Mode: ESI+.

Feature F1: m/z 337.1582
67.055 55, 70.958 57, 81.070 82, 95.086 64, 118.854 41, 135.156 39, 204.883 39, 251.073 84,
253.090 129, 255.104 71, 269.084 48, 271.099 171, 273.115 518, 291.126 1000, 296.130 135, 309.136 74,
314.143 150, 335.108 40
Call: Small ions: 95.086 C7H11+, 81.070 C6H9+, 67.055 C5H7+. It comes off at 5.8 min.

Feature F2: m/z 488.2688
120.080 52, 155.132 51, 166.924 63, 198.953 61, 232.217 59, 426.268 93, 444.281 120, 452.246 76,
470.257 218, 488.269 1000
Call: Mass differences fit H2O to 470.257, 2 H2O to 452.246. It comes off at 3.7 min.

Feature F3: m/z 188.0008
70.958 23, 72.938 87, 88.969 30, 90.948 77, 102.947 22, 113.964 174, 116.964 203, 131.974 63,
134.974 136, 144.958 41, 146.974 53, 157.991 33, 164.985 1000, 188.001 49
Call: Reads as inorganic or metal-containing ion. It comes off at 6.0 min.

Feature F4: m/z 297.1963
84.960 47, 91.054 1000 [C7H7+ benzyl/tropylium], 120.081 130 [C8H10N+], 181.102 95 [C14H13+], 198.128 275 [C14H16N+ from *N(Cc1ccccc1)Cc1ccccc1], 232.928 71, 241.134 243 [C15H17N2O+ from *NC(=O)N(Cc1ccccc1)Cc1ccccc1], 250.939 43,
253.879 54, 297.198 323 [precursor]
Call: [M+H]+ of C19H24N2O, probably 1,1-dibenzyl-3-tert-butylurea, CC(C)(C)NC(=O)N(Cc1ccccc1)Cc1ccccc1. It comes off at 5.2 min.
Chance of each structure for C19H24N2O [M+H]+: 0.78 1,1-dibenzyl-3-tert-butylurea, CC(C)(C)NC(=O)N(Cc1ccccc1)Cc1ccccc1; 0.22 something else

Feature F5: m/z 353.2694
67.055 452 [C5H7+], 79.054 226 [C6H7+], 81.070 567 [C6H9+], 93.070 340 [C7H9+], 95.086 565 [C7H11+], 107.086 293 [C8H11+], 109.101 277 [C8H13+], 121.101 321 [C9H13+],
123.117 198 [C9H15+], 131.086 180 [C10H11+], 135.117 470 [C10H15+], 145.101 154 [C11H13+], 149.133 338 [C11H17+], 159.118 179 [C12H15+], 173.132 172 [C13H17+], 243.211 150 [C18H27+],
261.222 1000 [C18H29O+], 353.268 259 [precursor]
Call: Tentatively the lipid MG 18:3 (C21H36O4, [M+H]+). It comes off at 6.0 min.

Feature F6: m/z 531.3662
119.086 1000 [C9H11+], 133.065 115 [C9H9O+], 174.942 57, 178.215 57, 251.124 52, 253.140 84 [C12H22NaO4+], 363.021 57, 531.364 150 [precursor]
Call: Best ion formula, uncertain: C30H52NaO6+. It comes off at 6.3 min.

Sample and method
Organism or sample type: Homo sapiens
Acquired on: Q Exactive
Study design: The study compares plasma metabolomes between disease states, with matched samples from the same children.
Material: blood plasma
Extract: methanol-water 4:1
Clinical group: other illness (unspecified)
Method: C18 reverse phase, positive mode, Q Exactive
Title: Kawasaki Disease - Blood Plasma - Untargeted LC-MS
